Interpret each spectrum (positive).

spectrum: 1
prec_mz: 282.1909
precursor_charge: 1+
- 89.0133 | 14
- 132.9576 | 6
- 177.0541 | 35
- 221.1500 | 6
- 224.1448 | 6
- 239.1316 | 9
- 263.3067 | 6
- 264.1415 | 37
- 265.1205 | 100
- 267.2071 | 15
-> Ion formula probably C12H28NO6+. A better scan would help confirm this. Some main peaks are unassigned, so the spectrum may be mixed. It comes off at 245 s.

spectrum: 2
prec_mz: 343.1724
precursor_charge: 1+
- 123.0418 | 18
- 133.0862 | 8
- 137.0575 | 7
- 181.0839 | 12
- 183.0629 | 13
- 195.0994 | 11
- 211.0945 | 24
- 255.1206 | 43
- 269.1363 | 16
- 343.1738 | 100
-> By mass alone: 133.0862 C6H13O3+. Possible markers: 133.0862 (polyethylene glycol unit). Candidate ion formulas, none certain: C15H28NaO7+ (score 0.12, explains 95%). It comes off at 242 s.

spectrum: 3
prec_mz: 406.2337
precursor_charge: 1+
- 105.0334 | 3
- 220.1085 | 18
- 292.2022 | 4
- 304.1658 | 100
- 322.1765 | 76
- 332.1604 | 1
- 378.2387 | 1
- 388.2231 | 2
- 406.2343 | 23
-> Candidate ion formulas, none certain: C21H32N3O5+ (score 0.42, explains 100%). It comes off at 179 s.

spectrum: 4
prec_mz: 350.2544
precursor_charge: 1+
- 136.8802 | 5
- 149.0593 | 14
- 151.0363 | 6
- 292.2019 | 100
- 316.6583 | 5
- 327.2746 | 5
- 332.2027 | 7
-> No annotation. It comes off at 300 s.

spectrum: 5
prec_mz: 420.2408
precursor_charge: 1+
- 108.9954 | 10 <C2H5O3S+>
- 121.0649 | 56 <C8H9O+>
- 133.0862 | 2
- 153.0219 | 86 <C4H9O4S+>
- 165.0912 | 16 <C10H13O2+>
- 197.0481 | 29 <C6H13O5S+>
- 233.1909 | 2
- 235.0975 | 2
- 238.0843 | 8
- 291.0902 | 100 <C12H19O6S+>
-> Tentatively entsufon, CC(C)(C)CC(C)(C)c1ccc(OCCOCCOCCS(=O)(=O)O)cc1 or a related isomer (C20H34O6S, [M+NH4]+). Class: Benzene and substituted derivatives. Confidence 0.53. It comes off at 187 s.
Chance of each structure for C20H34O6S [M+NH4]+: 0.49 entsufon, CC(C)(C)CC(C)(C)c1ccc(OCCOCCOCCS(=O)(=O)O)cc1; 0.51 not listed

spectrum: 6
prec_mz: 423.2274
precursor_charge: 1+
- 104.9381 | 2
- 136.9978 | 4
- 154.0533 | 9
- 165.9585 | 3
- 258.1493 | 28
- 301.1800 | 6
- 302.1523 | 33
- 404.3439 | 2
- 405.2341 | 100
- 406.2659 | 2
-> Composition C25H31N2O4+; not identified further. A better scan would help confirm this. Some main peaks are unassigned, so the spectrum may be mixed. It comes off at 168 s.

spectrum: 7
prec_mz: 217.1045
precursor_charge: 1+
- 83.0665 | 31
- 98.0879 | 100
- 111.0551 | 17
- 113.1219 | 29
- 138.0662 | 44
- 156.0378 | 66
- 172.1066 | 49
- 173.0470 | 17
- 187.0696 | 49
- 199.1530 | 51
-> By mass alone: 138.0662 C6H8N3O+, 111.0551 C5H7N2O+. It comes off at 231 s.

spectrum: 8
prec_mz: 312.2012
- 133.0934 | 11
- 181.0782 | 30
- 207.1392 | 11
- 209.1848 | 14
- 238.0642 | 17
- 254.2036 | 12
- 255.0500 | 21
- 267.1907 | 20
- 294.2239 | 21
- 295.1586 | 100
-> Composition C13H30NO7+; not identified further. A better scan would help confirm this. Some main peaks are unassigned, so the spectrum may be mixed. It comes off at 247 s.

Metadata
Sample origin: Homo sapiens
MS platform: LTQ Orbitrap Velos
Preparation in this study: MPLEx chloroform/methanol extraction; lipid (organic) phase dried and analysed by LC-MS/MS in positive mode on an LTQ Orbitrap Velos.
Method: lipidomics, positive mode
Time: 0 hours
Material: Calu-3 2B4 cells
Treatment: MERS-CoV delta4b mutant infection
Dataset: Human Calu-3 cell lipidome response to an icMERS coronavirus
